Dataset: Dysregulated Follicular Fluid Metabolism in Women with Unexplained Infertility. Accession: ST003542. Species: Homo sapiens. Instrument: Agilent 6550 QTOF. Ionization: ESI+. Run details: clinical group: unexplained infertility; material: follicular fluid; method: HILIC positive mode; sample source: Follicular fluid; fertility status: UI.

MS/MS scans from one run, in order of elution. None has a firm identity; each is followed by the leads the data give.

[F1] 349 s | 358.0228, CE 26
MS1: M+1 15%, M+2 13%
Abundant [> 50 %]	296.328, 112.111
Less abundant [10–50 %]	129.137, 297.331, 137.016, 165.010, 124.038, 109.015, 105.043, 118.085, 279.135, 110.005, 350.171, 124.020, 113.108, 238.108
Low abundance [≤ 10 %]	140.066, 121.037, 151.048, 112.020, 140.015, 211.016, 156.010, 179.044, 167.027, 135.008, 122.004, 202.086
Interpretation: Low-mass fragments fit 129.137 C7H17N2+, 118.085 C5H12NO2+, 112.111 C7H14N+, 105.043 C6H5N2+.

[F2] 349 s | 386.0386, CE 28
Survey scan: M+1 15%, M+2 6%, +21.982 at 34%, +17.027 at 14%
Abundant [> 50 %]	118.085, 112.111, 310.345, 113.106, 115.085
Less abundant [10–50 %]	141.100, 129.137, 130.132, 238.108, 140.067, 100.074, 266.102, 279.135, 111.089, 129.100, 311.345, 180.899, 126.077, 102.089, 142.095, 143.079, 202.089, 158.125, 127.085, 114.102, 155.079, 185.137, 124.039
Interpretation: Low-mass fragments fit 143.079 C6H11N2O2+, 142.095 C6H12N3O+, 129.137 C7H17N2+, 124.039 C6H6NO2+, 118.085 C5H12NO2+, 115.085 C5H11N2O+, 113.106 C6H13N2+, 112.111 C7H14N+.

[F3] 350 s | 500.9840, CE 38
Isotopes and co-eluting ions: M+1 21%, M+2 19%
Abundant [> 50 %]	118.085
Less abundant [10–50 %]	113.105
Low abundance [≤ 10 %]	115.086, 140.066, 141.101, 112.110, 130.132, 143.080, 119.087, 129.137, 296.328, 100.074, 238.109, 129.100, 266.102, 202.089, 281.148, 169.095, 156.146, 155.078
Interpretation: Low-mass fragments fit 143.080 C6H11N2O2+, 130.132 C6H16N3+, 129.137 C7H17N2+, 118.085 C5H12NO2+, 115.086 C5H11N2O+, 113.105 C6H13N2+.

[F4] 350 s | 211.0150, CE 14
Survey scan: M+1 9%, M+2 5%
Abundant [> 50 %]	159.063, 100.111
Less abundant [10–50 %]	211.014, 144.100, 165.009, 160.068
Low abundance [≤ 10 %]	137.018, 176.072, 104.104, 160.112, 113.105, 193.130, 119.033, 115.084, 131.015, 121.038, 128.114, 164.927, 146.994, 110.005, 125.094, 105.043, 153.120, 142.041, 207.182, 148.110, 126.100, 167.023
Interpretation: Losses from the precursor: CH2O2 to 165.009.

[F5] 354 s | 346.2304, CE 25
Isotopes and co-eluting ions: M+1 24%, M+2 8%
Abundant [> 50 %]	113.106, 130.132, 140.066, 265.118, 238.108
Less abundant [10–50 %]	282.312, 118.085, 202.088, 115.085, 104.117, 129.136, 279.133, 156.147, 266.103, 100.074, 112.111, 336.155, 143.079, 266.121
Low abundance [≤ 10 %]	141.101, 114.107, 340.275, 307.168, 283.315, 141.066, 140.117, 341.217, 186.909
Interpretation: Formula candidates: C16H32N3O5+ (50% of fragment height). Low-mass fragments fit 130.132 C6H16N3+, 118.085 C5H12NO2+, 115.085 C5H11N2O+, 113.106 C6H13N2+, 112.111 C7H14N+, 104.117 C4H14N3+.

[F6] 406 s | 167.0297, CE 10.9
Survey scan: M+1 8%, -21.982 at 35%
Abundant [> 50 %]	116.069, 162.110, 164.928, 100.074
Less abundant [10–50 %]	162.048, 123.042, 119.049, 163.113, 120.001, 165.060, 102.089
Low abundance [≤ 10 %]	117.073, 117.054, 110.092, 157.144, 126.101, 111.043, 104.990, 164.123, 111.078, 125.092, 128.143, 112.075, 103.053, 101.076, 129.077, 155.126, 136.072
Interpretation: Low-mass fragments fit 111.043 C6H7O2+.

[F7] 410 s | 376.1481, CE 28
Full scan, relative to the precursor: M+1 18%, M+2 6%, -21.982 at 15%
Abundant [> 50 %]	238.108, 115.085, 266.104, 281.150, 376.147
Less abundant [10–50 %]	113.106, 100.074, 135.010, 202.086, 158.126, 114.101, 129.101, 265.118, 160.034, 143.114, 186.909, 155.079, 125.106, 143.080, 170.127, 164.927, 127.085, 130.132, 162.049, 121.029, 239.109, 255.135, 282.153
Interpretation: Low-mass fragments fit 170.127 C8H16N3O+, 143.080 C6H11N2O2+, 130.132 C6H16N3+, 125.106 C7H13N2+, 115.085 C5H11N2O+, 114.101 C5H12N3+, 113.106 C6H13N2+.

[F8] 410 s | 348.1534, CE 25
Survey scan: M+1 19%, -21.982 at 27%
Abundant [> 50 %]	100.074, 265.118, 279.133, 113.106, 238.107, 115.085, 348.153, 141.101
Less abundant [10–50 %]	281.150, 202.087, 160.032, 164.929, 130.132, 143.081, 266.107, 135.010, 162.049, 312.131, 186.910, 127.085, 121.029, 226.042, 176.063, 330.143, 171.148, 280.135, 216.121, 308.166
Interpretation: Losses from the precursor: H2O to 330.143, 2 H2O to 312.131. Low-mass fragments fit 130.132 C6H16N3+, 115.085 C5H11N2O+, 113.106 C6H13N2+.

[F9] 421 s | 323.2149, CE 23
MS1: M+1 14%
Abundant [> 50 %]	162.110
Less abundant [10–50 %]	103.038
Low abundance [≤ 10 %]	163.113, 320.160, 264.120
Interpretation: The ion at 162.110 would be the monomer if this is a proton-bound dimer. Formula candidates: C14H31N2O6+ (46% of fragment height). Low-mass fragments fit 103.038 C4H7O3+.

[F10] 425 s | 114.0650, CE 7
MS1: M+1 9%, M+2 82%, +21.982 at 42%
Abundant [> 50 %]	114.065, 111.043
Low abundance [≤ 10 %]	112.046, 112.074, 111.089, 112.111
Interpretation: Ion formula C4H8N3O+; adduct and structure open. Another ion of the same compound would help confirm this.

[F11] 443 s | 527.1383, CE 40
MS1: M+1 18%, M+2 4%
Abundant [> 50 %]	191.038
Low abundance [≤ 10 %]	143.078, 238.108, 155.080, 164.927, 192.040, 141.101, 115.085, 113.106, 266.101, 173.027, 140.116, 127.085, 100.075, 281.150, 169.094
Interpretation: Low-mass fragments fit 115.085 C5H11N2O+, 113.106 C6H13N2+.

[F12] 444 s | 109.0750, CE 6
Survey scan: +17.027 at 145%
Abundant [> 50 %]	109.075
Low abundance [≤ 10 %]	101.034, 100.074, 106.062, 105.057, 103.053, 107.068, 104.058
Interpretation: Tentative composition C6H9N2+. May be an in-source fragment.

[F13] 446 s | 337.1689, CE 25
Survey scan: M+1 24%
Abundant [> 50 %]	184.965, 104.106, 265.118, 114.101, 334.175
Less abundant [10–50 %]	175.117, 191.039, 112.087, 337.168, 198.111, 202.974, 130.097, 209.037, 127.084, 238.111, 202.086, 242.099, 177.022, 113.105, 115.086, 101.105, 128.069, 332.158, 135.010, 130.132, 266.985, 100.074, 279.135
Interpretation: Losses from the precursor: C6H10O5 to 175.117. Low-mass fragments fit 115.086 C5H11N2O+, 114.101 C5H12N3+, 104.106 C5H14NO+. Possible markers: 104.106 (choline).

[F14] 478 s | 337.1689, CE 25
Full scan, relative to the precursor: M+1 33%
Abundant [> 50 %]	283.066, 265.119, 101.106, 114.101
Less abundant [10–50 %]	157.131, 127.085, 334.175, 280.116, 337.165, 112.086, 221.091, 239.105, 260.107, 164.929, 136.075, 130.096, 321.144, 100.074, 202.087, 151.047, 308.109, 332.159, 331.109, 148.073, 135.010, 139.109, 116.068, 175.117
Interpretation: Losses from the precursor: C6H10O5 to 175.117. Low-mass fragments fit 136.075 C8H10NO+, 114.101 C5H12N3+, 112.086 C5H10N3+, 101.106 C5H13N2+. Possible markers: 136.075 (tyrosine immonium).

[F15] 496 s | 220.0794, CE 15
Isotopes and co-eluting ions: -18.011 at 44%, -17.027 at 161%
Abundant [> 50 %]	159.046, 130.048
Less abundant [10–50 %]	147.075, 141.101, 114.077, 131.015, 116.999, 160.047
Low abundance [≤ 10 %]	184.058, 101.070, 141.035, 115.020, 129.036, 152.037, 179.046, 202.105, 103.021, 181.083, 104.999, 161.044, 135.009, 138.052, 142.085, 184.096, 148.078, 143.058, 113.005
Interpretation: Low-mass fragments fit 147.075 C5H11N2O3+, 130.048 C5H8NO3+, 101.070 C4H9N2O+.

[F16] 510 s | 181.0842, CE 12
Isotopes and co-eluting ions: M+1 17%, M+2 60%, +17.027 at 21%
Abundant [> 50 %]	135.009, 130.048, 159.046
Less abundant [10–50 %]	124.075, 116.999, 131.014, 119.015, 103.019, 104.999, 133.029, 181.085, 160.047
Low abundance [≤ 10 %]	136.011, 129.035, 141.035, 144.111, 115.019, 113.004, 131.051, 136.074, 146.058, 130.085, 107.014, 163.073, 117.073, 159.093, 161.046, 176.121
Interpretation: Unassigned.

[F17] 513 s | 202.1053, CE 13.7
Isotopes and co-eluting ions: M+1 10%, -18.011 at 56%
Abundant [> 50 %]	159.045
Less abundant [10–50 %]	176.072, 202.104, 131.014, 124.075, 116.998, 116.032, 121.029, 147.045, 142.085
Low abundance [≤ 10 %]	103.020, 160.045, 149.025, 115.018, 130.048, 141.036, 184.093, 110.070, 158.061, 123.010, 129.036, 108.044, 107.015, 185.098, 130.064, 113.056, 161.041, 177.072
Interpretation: Tentative composition C9H16NO4+. Another ion of the same compound would help confirm this. Much of the strong signal is not assigned to this ion.

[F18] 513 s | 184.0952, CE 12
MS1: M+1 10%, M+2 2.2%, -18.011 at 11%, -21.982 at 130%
Abundant [> 50 %]	130.048 [C5H8NO3+ (loss of C4H6)], 135.009
Less abundant [10–50 %]	124.074 [C7H10NO+ (loss of C2H4O2)], 159.045, 184.094, 181.084
Low abundance [≤ 10 %]	119.014, 144.112, 103.020, 166.084 [C9H12NO2+ (loss of H2O)], 133.029, 146.059, 136.009, 131.015, 129.035, 141.034, 182.089, 160.048, 139.039 [C7H7O3+ (loss of C2H7N)], 123.043 [C7H7O2+ (loss of C2H7NO)], 105.000, 135.036, 131.052, 130.084, 163.075, 145.029, 116.999, 125.078
Interpretation: Tentative composition C9H14NO3+.

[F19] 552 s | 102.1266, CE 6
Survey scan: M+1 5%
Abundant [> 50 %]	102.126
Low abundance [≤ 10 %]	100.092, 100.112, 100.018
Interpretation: Tentative composition C6H16N+.
